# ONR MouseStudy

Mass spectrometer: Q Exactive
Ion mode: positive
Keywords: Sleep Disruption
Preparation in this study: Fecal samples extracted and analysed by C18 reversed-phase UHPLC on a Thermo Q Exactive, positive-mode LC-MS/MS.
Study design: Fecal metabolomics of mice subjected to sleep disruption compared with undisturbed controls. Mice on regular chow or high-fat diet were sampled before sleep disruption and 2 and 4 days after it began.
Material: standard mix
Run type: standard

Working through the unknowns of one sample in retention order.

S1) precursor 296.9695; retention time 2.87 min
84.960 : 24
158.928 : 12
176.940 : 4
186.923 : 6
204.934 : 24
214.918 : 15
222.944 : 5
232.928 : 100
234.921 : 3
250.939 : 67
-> Reads as inorganic or metal-containing ion. Estimated probability 0.80.

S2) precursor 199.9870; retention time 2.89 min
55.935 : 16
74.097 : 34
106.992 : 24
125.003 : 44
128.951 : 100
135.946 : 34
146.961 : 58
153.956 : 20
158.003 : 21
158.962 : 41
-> Reads as inorganic or metal-containing ion. Estimated probability 0.80.

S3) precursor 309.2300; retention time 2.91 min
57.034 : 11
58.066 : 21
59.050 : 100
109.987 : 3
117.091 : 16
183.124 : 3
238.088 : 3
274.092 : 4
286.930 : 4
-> Low-mass fragments fit 59.050 C3H7O+, 58.066 C3H8N+, 57.034 C3H5O+.

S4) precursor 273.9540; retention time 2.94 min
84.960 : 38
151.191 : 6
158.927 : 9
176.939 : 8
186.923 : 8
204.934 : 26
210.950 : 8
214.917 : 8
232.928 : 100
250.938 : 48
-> Reads as inorganic or metal-containing ion. Estimated probability 0.80.

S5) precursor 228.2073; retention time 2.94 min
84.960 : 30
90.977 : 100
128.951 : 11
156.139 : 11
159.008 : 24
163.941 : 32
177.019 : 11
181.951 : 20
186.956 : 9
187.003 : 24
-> Best ion formula, uncertain: C12H26N3O+. This scan alone may not settle the call. Much of the strong signal is not assigned to this ion.

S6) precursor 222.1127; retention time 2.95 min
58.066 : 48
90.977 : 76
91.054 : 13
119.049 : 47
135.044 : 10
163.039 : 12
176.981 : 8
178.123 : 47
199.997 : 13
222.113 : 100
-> The ion is C12H16NO3+. Estimated probability 1.00.
Assigned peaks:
- 222.113 C12H16NO3+ (precursor)
- 178.123 C11H16NO+ (loss of CO2)
- 163.039 C9H7O3+ (loss of C3H9N)
- 135.044 C8H7O2+ (loss of C4H9NO)
- 119.049 C8H7O+
- 91.054 C7H7+
- 58.066 C3H8N+
Possible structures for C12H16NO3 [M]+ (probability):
- C[N+](C)(C)CC(=O)c1ccc(C(=O)O)cc1 (in silico) (0.09)
- C[N+](C)(C)C(C(=O)O)C(=O)c1ccccc1 (in silico) (0.07)
- none of these (0.84)

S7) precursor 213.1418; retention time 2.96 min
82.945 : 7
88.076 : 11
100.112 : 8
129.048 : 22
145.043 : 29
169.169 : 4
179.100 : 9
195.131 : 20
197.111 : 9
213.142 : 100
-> Losses from the precursor: H2O to 195.131. Low-mass fragments fit 100.112 C6H14N+.

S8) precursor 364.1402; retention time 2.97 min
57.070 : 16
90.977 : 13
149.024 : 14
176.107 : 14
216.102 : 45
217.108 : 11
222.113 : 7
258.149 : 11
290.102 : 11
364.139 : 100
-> Low-mass fragments fit 57.070 C4H9+. Formula candidates: C18H22NO7+ (score 0.31, explains 75%).
